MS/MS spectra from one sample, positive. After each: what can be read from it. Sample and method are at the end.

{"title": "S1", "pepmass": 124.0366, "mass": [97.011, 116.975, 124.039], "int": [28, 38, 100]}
Best ion formula, uncertain: C6H6NO2+. RT = 7.9 min

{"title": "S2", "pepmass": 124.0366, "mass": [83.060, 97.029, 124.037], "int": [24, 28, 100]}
Best ion formula, uncertain: C4H7NNaO2+. This scan alone may not settle the call. RT = 7.7 min

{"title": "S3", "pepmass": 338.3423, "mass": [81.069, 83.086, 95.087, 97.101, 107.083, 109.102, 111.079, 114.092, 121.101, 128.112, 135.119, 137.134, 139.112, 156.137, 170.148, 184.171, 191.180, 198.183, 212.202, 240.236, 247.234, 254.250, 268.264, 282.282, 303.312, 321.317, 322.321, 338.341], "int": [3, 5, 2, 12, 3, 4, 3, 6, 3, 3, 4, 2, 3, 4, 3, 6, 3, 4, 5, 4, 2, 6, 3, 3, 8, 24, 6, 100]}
Main product ions: 321.317 C22H41O+, 114.092 C6H12NO+, 97.101 C7H13+. Tentatively the lipid FA 22:1 amide (C22H43NO, [M+H]+). (p = 0.53). RT = 7.8 min

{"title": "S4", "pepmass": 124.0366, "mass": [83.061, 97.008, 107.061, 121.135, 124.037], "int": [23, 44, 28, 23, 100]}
Best ion formula, uncertain: C4H7NNaO2+. This scan alone may not settle the call. RT = 8.0 min

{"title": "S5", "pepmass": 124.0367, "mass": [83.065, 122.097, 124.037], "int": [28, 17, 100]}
Best ion formula, uncertain: C4H7NNaO2+. This scan alone may not settle the call. RT = 7.9 min

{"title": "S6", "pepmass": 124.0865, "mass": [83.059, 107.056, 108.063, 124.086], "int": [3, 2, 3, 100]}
Ion formula C6H10N3+; adduct and structure open. RT = 8.2 min

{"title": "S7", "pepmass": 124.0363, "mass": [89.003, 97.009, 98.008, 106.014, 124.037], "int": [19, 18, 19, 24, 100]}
Best ion formula, uncertain: C4H7NNaO2+. This scan alone may not settle the call. RT = 7.7 min

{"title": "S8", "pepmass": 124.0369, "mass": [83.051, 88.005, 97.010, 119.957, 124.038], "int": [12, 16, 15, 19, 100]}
Best ion formula, uncertain: C4H7NNaO2+. This scan alone may not settle the call. RT = 8.0 min

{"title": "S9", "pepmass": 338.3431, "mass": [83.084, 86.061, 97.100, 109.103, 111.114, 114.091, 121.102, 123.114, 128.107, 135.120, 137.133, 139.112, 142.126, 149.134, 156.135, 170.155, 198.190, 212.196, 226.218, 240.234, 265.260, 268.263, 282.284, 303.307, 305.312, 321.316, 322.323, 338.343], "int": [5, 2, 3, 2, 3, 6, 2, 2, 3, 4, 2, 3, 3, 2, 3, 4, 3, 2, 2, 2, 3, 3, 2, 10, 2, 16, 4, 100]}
Neutral losses: NH3 to 321.316. Main product ions: 321.316 C22H41O+, 170.155 C10H20NO+, 114.091 C6H12NO+. Likely the lipid FA 22:1 amide (C22H43NO, [M+H]+). RT = 7.8 min

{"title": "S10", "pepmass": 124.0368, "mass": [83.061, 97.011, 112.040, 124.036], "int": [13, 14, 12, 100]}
Best ion formula, uncertain: C4H7NNaO2+. This scan alone may not settle the call. RT = 7.7 min

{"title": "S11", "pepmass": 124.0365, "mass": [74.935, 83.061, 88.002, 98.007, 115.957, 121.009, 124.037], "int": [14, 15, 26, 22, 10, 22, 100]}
Best ion formula, uncertain: C4H7NNaO2+. This scan alone may not settle the call. RT = 7.7 min

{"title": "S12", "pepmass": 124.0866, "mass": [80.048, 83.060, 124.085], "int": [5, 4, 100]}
Ion formula C6H10N3+; adduct and structure open. This scan alone may not settle the call. RT = 8.3 min

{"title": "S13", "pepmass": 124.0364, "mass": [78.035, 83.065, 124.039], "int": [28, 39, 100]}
Best ion formula, uncertain: C4H7NNaO2+. This scan alone may not settle the call. RT = 7.9 min

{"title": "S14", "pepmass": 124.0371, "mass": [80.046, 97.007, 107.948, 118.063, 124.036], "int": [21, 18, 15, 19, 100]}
Neutral losses: CO2 to 80.046. Best ion formula, uncertain: C4H7NNaO2+. RT = 7.6 min

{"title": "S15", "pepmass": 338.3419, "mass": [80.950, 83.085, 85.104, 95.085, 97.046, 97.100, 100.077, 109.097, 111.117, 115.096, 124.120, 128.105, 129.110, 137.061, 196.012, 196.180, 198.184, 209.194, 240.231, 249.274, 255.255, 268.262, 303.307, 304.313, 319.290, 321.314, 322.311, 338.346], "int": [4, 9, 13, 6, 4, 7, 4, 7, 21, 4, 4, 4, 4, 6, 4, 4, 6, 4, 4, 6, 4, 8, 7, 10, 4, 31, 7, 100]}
Neutral losses: NH3 to 321.314. Low-mass fragments fit 111.117 C8H15+, 97.100 C7H13+, 95.085 C7H11+, 83.085 C6H11+. RT = 7.8 min

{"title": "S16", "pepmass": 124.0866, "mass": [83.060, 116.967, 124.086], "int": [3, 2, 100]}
Ion formula C6H10N3+; adduct and structure open. Likely class: Diazines. This scan alone may not settle the call. (p = 0.97). RT = 8.2 min

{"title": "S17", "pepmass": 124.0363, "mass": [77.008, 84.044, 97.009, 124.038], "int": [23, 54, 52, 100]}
Best ion formula, uncertain: C4H7NNaO2+. This scan alone may not settle the call. RT = 8.0 min

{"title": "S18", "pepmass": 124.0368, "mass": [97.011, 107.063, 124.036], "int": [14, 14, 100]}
Best ion formula, uncertain: C4H7NNaO2+. This scan alone may not settle the call. RT = 7.9 min

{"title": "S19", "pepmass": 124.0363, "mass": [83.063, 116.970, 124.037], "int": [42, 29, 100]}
Best ion formula, uncertain: C4H7NNaO2+. This scan alone may not settle the call. RT = 7.6 min
